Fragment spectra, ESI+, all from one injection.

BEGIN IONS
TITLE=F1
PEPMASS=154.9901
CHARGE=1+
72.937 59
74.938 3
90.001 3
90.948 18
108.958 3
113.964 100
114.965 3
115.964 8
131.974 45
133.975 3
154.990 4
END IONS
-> Likely inorganic or metal-containing ion. (p = 0.80). tR 464 s.

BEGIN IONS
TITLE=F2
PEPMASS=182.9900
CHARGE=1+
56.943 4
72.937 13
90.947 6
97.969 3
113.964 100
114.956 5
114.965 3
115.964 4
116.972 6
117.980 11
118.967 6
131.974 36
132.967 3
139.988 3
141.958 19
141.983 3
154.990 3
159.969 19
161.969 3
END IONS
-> Likely inorganic or metal-containing ion. (p = 0.80). tR 464 s.

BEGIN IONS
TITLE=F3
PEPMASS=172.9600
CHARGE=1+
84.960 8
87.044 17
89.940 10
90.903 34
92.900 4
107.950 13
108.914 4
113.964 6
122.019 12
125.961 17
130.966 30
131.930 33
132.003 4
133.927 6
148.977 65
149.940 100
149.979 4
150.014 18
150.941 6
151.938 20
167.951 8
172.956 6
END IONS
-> Likely inorganic or metal-containing ion. (p = 0.80). tR 466 s.

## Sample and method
Organism or sample type: Homo sapiens
MS platform: Q Exactive
Preparation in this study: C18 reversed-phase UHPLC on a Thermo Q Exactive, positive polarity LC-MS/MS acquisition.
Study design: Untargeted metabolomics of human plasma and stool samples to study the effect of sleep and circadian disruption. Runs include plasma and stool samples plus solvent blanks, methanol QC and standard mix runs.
Material: blood plasma
Method: C18 RP-UHPLC, positive mode, Q Exactive
Dataset: ONR HumanStudy
Keywords: Sleep
